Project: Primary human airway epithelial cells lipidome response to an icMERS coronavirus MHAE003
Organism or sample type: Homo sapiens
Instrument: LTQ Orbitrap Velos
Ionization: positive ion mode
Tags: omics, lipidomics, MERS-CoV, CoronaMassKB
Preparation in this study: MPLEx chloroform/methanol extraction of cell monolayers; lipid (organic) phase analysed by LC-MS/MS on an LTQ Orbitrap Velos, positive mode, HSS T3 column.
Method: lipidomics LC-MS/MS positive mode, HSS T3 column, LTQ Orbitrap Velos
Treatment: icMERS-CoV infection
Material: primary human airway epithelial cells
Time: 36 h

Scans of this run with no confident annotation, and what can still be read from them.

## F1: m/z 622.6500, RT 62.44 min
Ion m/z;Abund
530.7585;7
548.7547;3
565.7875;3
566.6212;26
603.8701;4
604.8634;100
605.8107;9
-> Likely inorganic or metal-containing ion. A better scan would help confirm this.

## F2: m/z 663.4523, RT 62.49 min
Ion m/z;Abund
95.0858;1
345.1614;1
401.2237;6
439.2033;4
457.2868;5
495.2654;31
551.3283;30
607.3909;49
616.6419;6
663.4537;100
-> Likely Tris(2,4-di-tert-butylphenyl)phosphate, CC(C)(C)c1ccc(OP(=O)(Oc2ccc(C(C)(C)C)cc2C(C)(C)C)Oc2ccc(C(C)(C)C)cc2C(C)(C)C)c(C(C)(C)C)c1 (C42H63O4P, [M+H]+). Likely class: Organic phosphoric acids and derivatives.
Peak assignments: 401.2237: C24H34O3P+; 439.2033: C26H32O4P+; 457.2868: C28H42O3P+; 495.2654: C30H40O4P+; 551.3283: C34H48O4P+; 607.3909: C38H56O4P+ (C4H8 lost); 663.4537: precursor
Candidates for C42H63O4P [M+H]+, with the chance of each: 77% Tris(2,4-di-tert-butylphenyl)phosphate, CC(C)(C)c1ccc(OP(=O)(Oc2ccc(C(C)(C)C)cc2C(C)(C)C)Oc2ccc(C(C)(C)C)cc2C(C)(C)C)c(C(C)(C)C)c1; 4% tris(3,5-ditert-butylphenyl) phosphate, CC(C)(C)c1cc(OP(=O)(Oc2cc(C(C)(C)C)cc(C(C)(C)C)c2)Oc2cc(C(C)(C)C)cc(C(C)(C)C)c2)cc(C(C)(C)C)c1; 19% none of these

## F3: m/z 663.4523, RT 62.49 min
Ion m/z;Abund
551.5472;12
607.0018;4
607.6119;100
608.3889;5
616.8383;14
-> Ion formula C42H64O4P+; adduct and structure open. A better scan would help confirm this. Some main peaks are unassigned, so the spectrum may be mixed.
